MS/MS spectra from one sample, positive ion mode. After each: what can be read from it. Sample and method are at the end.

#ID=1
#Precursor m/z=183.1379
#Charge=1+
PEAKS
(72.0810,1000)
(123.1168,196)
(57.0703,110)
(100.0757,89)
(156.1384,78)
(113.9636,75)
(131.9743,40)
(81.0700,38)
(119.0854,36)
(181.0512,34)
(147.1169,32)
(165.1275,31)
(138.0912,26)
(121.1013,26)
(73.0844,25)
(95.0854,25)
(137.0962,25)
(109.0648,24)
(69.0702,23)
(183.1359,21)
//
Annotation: C11H19O2+; most likely C11H18O2 as [M+H]+. No structure assigned. Some main peaks are unassigned, so the spectrum may be mixed. tR 3.2 min.

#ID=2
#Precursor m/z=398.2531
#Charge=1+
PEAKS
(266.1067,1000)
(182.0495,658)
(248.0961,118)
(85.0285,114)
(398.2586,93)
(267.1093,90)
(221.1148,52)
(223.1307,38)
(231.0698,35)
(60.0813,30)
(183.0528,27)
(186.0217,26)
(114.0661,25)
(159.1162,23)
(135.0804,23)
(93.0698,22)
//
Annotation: Tentative composition C21H36NO6+. A better scan would help confirm this. Some main peaks are unassigned, so the spectrum may be mixed. tR 3.2 min.

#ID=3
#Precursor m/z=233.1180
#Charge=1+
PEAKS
(137.0597,1000) <C8H9O2+ (C6H8O lost)>
(189.0909,589) <C12H13O2+ (C2H4O lost)>
(215.1069,536) <C14H15O2+ (H2O lost)>
(233.1171,441) <precursor>
(109.1012,362) <C8H13+ (C6H4O3 lost)>
(133.1012,258) <C10H13+ (C4H4O3 lost)>
(191.1066,201) <C12H15O2+ (C2H2O lost)>
(81.0700,198) <C6H9+ (C8H8O3 lost)>
(97.0648,159) <C6H9O+ (C8H8O2 lost)>
(107.0854,157) <C8H11+ (C6H6O3 lost)>
(177.0907,132) <C11H13O2+ (C3H4O lost)>
(187.1118,129) <C13H15O+ (CH2O2 lost)>
(109.0648,128) <C7H9O+ (C7H8O2 lost)>
(151.1117,122) <C10H15O+ (C4H2O2 lost)>
(91.0542,118) <C7H7+ (C7H10O3 lost)>
(93.0698,101) <C7H9+ (C7H8O3 lost)>
(67.0547,96) <C5H7+ (C9H10O3 lost)>
(186.0909,95)
(61.0400,81)
(145.1012,80) <C11H13+ (C3H4O3 lost)>
(105.0699,80) <C8H9+ (C6H8O3 lost)>
(193.0626,75)
(169.1013,73) <C13H13+ (CH2O2 + H2O lost)>
(173.0960,72) <C12H13O+ (C2H4O2 lost)>
(79.0544,71) <C6H7+ (C8H10O3 lost)>
(163.0753,69) <C10H11O2+ (C4H6O lost)>
(95.0856,66) <C7H11+ (C7H6O3 lost)>
(202.0674,61)
//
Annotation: C14H17O3+; most likely C14H16O3 as [M+H]+. No structure assigned. (p = 0.75). tR 3.2 min.

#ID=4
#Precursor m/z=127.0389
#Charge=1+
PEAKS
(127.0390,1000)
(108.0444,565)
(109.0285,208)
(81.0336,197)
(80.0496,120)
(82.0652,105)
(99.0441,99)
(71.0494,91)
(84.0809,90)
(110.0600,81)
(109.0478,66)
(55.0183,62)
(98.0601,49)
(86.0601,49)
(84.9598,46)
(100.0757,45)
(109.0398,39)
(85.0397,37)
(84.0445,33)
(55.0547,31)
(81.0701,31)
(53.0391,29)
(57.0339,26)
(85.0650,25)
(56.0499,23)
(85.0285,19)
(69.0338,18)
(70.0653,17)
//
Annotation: Mass differences fit H2O to 109.0285, CO to 99.0441, CH2O2 to 81.0336. Low-mass fragments fit 109.0285 C6H5O2+, 99.0441 C5H7O2+, 85.0397 C3H5N2O+, 81.0336 C5H5O+, 71.0494 C4H7O+, 55.0547 C4H7+, 55.0183 C3H3O+, 53.0391 C4H5+. tR 3.2 min.

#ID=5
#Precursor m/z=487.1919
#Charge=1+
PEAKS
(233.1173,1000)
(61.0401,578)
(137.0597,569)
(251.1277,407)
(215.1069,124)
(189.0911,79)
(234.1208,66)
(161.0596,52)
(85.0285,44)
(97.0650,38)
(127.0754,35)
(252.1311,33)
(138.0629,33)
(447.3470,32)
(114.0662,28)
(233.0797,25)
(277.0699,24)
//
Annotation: Candidate ion formulas, none certain: C21H31N2O11+ (score 0.66, explains 95%). If C21H31N2O11+: assigned ions: 251.1277 C14H19O4+, 233.1173 C14H17O3+, 215.1069 C14H15O2+, 189.0911 C12H13O2+, 161.0596 C10H9O2+, 137.0597 C8H9O2+, 85.0285 C4H5O2+. tR 3.2 min.

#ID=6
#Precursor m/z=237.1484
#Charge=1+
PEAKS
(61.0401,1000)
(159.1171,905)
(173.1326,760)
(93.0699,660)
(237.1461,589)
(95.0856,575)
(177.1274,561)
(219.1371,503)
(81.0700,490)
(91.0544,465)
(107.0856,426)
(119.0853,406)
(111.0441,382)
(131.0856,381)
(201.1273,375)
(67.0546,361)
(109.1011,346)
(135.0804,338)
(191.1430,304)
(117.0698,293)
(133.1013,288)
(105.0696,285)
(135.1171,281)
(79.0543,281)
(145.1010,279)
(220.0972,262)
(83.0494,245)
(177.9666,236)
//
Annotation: Mass differences fit H2O to 219.1371, 2 H2O to 201.1273, C2H4O2 to 177.1274, CH2O2 + H2O to 173.1326. Low-mass fragments fit 173.1326 C13H17+, 159.1171 C12H15+, 145.1010 C11H13+, 135.1171 C10H15+, 135.0804 C9H11O+, 133.1013 C10H13+, 131.0856 C10H11+, 119.0853 C9H11+, 117.0698 C9H9+, 111.0441 C6H7O2+, 109.1011 C8H13+, 107.0856 C8H11+, 105.0696 C8H9+, 95.0856 C7H11+, 93.0699 C7H9+, 91.0544 C7H7+, 83.0494 C5H7O+, 81.0700 C6H9+, 79.0543 C6H7+, 67.0546 C5H7+. Possible markers: 91.0544 (benzyl or tropylium). tR 3.3 min.

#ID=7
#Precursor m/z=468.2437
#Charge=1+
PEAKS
(99.0441,1000) <C5H7O2+>
(117.0546,606) <C5H9O3+>
(149.1326,424) <C11H17+>
(71.0495,296) <C4H7O+>
(141.0183,275) <C6H5O4+>
(139.0754,227) <C8H11O2+>
(221.1540,187) <C14H21O2+>
(239.1643,176) <C14H23O3+>
(195.1381,147) <C12H19O2+>
(93.0699,130) <C7H9+>
(111.0805,118) <C7H11O+>
(81.0700,110) <C6H9+>
(150.1360,93)
(175.1485,92) <C13H19+>
(213.1485,77) <C12H21O3+>
(177.1273,74) <C12H17O+>
(107.0855,73) <C8H11+>
(67.0546,71) <C5H7+>
(161.1324,69) <C12H17+>
(95.0854,63) <C7H11+>
(121.1012,62) <C9H13+>
(157.0861,60) <C8H13O3+>
(135.1167,58) <C10H15+>
(203.1431,56) <C14H19O+>
(99.0804,52) <C6H11O+>
(165.0911,51) <C10H13O2+>
(123.1170,49) <C9H15+>
(119.0855,48) <C9H11+>
//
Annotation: C20H38NO11+; most likely C20H34O11 as [M+NH4]+. No structure assigned. A better scan would help confirm this. (p = 0.92). tR 3.3 min.

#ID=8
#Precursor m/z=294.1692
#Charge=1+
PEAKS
(197.0808,1000) <C10H13O4+ (C6H11N lost)>
(85.0285,233) <C4H5O2+>
(198.0841,193)
(151.0754,109) <C9H11O2+ (C7H13NO2 lost)>
(294.1693,65) <precursor>
(169.0860,64) <C9H13O3+ (C7H11NO lost)>
(235.0965,58) <C13H15O4+ (C3H9N lost)>
(261.1118,57)
(107.0491,53) <C7H7O+ (C9H17NO3 lost)>
(133.0647,47) <C9H9O+ (C7H15NO3 lost)>
(154.0624,44)
(182.0573,31)
(81.0700,29)
(187.0058,23)
(262.1147,21)
//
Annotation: Tentative composition C16H24NO4+. (p = 0.63). tR 3.3 min.

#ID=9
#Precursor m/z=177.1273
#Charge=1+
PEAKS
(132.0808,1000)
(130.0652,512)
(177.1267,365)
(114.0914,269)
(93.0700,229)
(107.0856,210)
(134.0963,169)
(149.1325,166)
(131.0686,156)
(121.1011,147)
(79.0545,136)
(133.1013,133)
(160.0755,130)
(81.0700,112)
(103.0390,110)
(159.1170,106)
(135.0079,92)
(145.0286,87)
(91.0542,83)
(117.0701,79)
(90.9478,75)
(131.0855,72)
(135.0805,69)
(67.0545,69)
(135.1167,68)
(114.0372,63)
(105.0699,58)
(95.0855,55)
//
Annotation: The ion is C12H17O+. A better scan would help confirm this. Some main peaks are unassigned, so the spectrum may be mixed. tR 3.3 min.

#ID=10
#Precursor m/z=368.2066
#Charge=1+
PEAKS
(85.0285,1000) <C4H5O2+>
(368.2066,890) <precursor>
(114.0663,358)
(121.0646,302) <C8H9O+>
(161.0961,269) <C11H13O+>
(189.0907,261) <C12H13O2+ (C7H17NO4 lost)>
(139.1117,251) <C9H15O+>
(193.1200,223)
(119.0855,222) <C9H11+>
(133.1013,210) <C10H13+>
(157.1223,163) <C9H17O2+>
(105.0336,153) <C7H5O+>
(60.0813,150) <C3H10N+>
(107.0490,121) <C7H7O+>
(147.0804,110) <C10H11O+>
(86.0966,107) <C5H12N+>
(105.0698,99) <C8H9+>
(171.0804,98) <C12H11O+ (C7H19NO5 lost)>
(81.0701,98) <C6H9+>
(91.0541,96) <C7H7+>
(191.0700,93) <C11H11O3+ (C8H19NO3 lost)>
(143.0859,93) <C11H11+>
(207.1014,92) <C12H15O3+ (C7H15NO3 lost)>
(69.0702,91) <C5H9+>
(95.0856,83) <C7H11+>
(144.1020,83) <C7H14NO2+>
(117.0699,51) <C9H9+>
(111.1169,50) <C8H15+>
//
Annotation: C19H30NO6+; most likely C19H29NO6 as [M+H]+. No structure assigned. (p = 0.83). tR 3.3 min.

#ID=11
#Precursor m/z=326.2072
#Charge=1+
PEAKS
(134.0964,1000) <C9H12N+ (C7H16N2O4 lost)>
(239.1390,473) <C12H19N2O3+ (C4H9NO lost)>
(281.1491,458) <C14H21N2O4+ (C2H7N lost)>
(176.1070,448) <C11H14NO+ (C5H14N2O3 lost)>
(253.1544,263) <C13H21N2O3+ (C3H7NO lost)>
(148.1120,254) <C10H14N+ (C6H14N2O4 lost)>
(221.1286,206) <C12H17N2O2+ (C4H11NO2 lost)>
(197.1285,146) <C10H17N2O2+ (C6H11NO2 lost)>
(263.1387,102) <C14H19N2O3+ (C2H9NO lost)>
(193.1336,85) <C11H17N2O+ (C5H11NO3 lost)>
(211.1444,70) <C11H19N2O2+ (C5H9NO2 lost)>
(175.1229,61) <C11H15N2+ (C5H13NO4 lost)>
(135.1000,37)
(85.0284,36)
(282.1533,32)
(254.1566,28)
(179.1183,26)
(240.1425,24)
(177.1100,21)
(84.0808,20)
//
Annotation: Tentative composition C16H28N3O4+. (p = 0.59). tR 3.3 min.

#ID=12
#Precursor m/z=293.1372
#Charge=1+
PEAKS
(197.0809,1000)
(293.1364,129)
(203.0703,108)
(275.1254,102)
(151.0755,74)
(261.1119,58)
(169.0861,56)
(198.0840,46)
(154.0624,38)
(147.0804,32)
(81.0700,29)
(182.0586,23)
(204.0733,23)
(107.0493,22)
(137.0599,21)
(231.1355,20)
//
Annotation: Candidate ion formulas, none certain: C16H21O5+ (score 0.89, explains 78%); C15H18N4NaO+ (score 0.09, explains 80%). Top candidate: [M+H]+ of C16H20O5. If C16H21O5+: peaks explained: 261.1119 C15H17O4+, 203.0703 C12H11O3+, 197.0809 C10H13O4+, 169.0861 C9H13O3+, 151.0755 C9H11O2+. tR 3.3 min.

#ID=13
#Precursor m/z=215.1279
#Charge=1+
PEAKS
(133.1012,1000) <C10H13+ (CH6O4 lost)>
(151.1118,849) <C10H15O+ (CH2O2 + H2O lost)>
(109.1013,630) <C8H13+ (C3H6O4 lost)>
(72.0811,526)
(61.0401,454)
(136.1203,274)
(81.0700,268) <C6H9+ (C5H10O4 lost)>
(179.1066,223) <C11H15O2+ (2 H2O lost)>
(123.1169,212) <C9H15+ (C2H4O4 lost)>
(161.0961,212) <C11H13O+ (3 H2O lost)>
(107.0854,202) <C8H11+ (C3H8O4 lost)>
(93.0700,186) <C7H9+ (C4H10O4 lost)>
(169.1229,178) <C10H17O2+ (CH2O2 lost)>
(105.0700,169) <C8H9+ (C3H10O4 lost)>
(81.0337,164) <C5H5O+ (C6H14O3 lost)>
(95.0856,159) <C7H11+ (C4H8O4 lost)>
(135.1168,146) <C10H15+ (CH4O4 lost)>
(55.0548,128) <C4H7+ (C7H12O4 lost)>
(91.0542,126) <C7H7+ (C4H12O4 lost)>
(215.1276,124) <precursor>
(67.0546,118) <C5H7+ (C6H12O4 lost)>
(178.1304,103)
(97.1011,102) <C7H13+ (C4H6O4 lost)>
(134.1045,102)
(94.0733,89)
(98.1045,81)
(112.0471,77)
(111.0442,75) <C6H7O2+ (C5H12O2 lost)>
//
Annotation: C11H19O4+; most likely C11H18O4 as [M+H]+. No structure assigned. (p = 0.79). tR 3.3 min.

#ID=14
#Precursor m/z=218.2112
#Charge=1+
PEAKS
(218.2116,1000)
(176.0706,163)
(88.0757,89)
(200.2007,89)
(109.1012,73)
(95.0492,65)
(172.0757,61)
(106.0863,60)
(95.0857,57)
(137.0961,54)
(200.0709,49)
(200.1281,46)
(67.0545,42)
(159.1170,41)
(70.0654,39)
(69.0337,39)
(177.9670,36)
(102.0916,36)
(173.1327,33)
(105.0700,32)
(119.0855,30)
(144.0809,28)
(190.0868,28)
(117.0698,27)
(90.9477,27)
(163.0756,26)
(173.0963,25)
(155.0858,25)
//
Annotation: Tentative composition C12H28NO2+. tR 3.3 min.

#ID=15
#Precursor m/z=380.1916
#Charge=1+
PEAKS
(123.1168,1000) <C9H15+>
(187.1329,956) <C10H19O3+ (C6H11NO6 lost)>
(169.1223,826) <C10H17O2+>
(141.1274,285) <C9H17O+>
(81.0700,105) <C6H9+>
(67.0545,70) <C5H7+>
(188.1364,54)
(151.1115,48) <C10H15O+>
(124.1202,47)
(109.1011,46) <C8H13+>
(170.1255,44)
(85.0285,42) <C4H5O2+>
(133.1010,26)
(141.0185,24)
//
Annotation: C16H30NO9+; most likely C16H26O9 as [M+NH4]+. No structure assigned. (p = 0.88). tR 3.4 min.

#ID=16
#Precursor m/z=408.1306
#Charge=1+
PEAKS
(197.0808,1000) <C10H13O4+>
(293.1377,262)
(185.0809,199) <C9H13O4+>
(153.0546,191) <C8H9O3+>
(135.1168,142) <C10H15+>
(127.0753,117) <C7H11O2+>
(195.1380,106) <C12H19O2+>
(149.1324,103) <C11H17+>
(177.1275,88) <C12H17O+>
(93.0699,75) <C7H9+>
(81.0700,67) <C6H9+>
(179.1069,63) <C11H15O2+>
(215.1260,62)
(133.1014,60) <C10H13+>
(151.1119,58) <C10H15O+>
(107.0857,57) <C8H11+>
(198.0843,51)
(197.1170,50) <C11H17O3+>
(95.0856,48) <C7H11+>
(136.1204,46)
(261.1114,44) <C15H17O4+ (CH9NO5S lost)>
(109.0648,44) <C7H9O+>
(111.0441,43) <C6H7O2+>
(97.1011,42) <C7H13+>
(277.0372,41) <C10H13O7S+ (C6H13NO2 lost)>
(159.1169,40) <C12H15+>
(101.0233,40) <C4H5O3+>
(233.1152,40)
//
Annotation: Tentative composition C16H26NO9S+. (p = 0.56). tR 3.4 min.
Chance of each structure for C16H22O9S [M+NH4]+: 0.11 COc1c(O)c(C)c(CC=C(C)CCC(=O)O)c(OS(=O)(=O)O)c1OC | 0.89 none of these

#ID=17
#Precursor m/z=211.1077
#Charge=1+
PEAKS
(211.1077,1000) <precursor>
(70.0654,244) <C4H8N+ (C6H7NO3 lost)>
(147.1168,160)
(86.0601,153) <C4H8NO+ (C6H7NO2 lost)>
(81.0700,97) <C6H9+ (C4H6N2O3 lost)>
(114.0550,76) <C5H8NO2+ (C5H7NO lost)>
(105.0699,64) <C8H9+ (C2H6N2O3 lost)>
(119.0855,64) <C9H11+ (CH4N2O3 lost)>
(98.0600,59) <C5H8NO+ (C5H7NO2 lost)>
(123.1168,57) <C9H15+ (CN2O3 lost)>
(133.1012,50)
(175.1118,50)
(157.1013,46)
(91.0542,45) <C7H7+ (C3H8N2O3 lost)>
(151.1117,45)
(165.1274,41)
(121.1012,39) <C9H13+ (CH2N2O3 lost)>
(67.0546,37) <C5H7+ (C5H8N2O3 lost)>
(149.0598,31) <C9H9O2+ (CH6N2O lost)>
(97.0648,29) <C6H9O+ (C4H6N2O2 lost)>
(109.0648,27) <C7H9O+ (C3H6N2O2 lost)>
(93.0698,26) <C7H9+ (C3H6N2O3 lost)>
(107.0855,25) <C8H11+ (C2H4N2O3 lost)>
(111.0441,24) <C6H7O2+ (C4H8N2O lost)>
(69.0702,23) <C5H9+ (C5H6N2O3 lost)>
(95.0855,22) <C7H11+ (C3H4N2O3 lost)>
(79.0544,21) <C6H7+ (C4H8N2O3 lost)>
(193.1225,19)
//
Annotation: Tentatively Cyclic-Pro-hyp, O=C1C2CC(O)CN2C(=O)C2CCCN12 or a related isomer (C10H14N2O3, [M+H]+). (p = 0.50). tR 3.4 min.
Chance of each structure for C10H14N2O3 [M+H]+: 0.43 Cyclic-Pro-hyp, O=C1C2CC(O)CN2C(=O)C2CCCN12 | 0.57 none of these

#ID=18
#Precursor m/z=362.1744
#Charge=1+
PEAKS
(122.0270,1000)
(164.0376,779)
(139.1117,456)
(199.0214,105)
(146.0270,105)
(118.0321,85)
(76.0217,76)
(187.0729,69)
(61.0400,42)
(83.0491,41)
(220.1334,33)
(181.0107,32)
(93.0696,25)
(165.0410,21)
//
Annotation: Low-mass fragments fit 139.1117 C9H15O+. Candidate ion formulas, none certain: C15H28N3O5S+ (score 0.46, explains 88%). tR 3.4 min.

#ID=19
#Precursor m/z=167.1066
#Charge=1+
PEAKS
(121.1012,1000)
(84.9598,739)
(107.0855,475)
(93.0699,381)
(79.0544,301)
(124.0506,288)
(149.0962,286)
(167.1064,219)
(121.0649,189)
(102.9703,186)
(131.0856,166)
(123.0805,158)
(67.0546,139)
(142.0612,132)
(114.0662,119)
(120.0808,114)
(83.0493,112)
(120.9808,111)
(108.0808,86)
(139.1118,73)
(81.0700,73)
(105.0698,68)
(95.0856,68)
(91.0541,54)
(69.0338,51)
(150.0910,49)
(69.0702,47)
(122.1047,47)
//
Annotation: Mass differences fit H2O to 149.0962, CH2O2 to 121.1012, C2H6O to 121.0649, C2H4O2 to 107.0855. Low-mass fragments fit 149.0962 C10H13O+, 139.1118 C9H15O+, 124.0506 C5H6N3O+, 123.0805 C8H11O+, 121.1012 C9H13+, 121.0649 C8H9O+, 120.0808 C8H10N+, 114.0662 C4H8N3O+, 108.0808 C7H10N+, 107.0855 C8H11+, 105.0698 C8H9+, 95.0856 C7H11+, 93.0699 C7H9+, 91.0541 C7H7+, 83.0493 C5H7O+, 81.0700 C6H9+, 79.0544 C6H7+, 69.0338 C4H5O+, 67.0546 C5H7+. tR 3.4 min.

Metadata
Sample origin: Homo sapiens
Mass spectrometer: Q Exactive
Clinical group: type 1 diabetes, overweight
Material: urine
Method: C18 RP-UHPLC, positive mode, Q Exactive
Title: IIN - Seed Urine Data
Keywords: Urine, Diabetes, Human
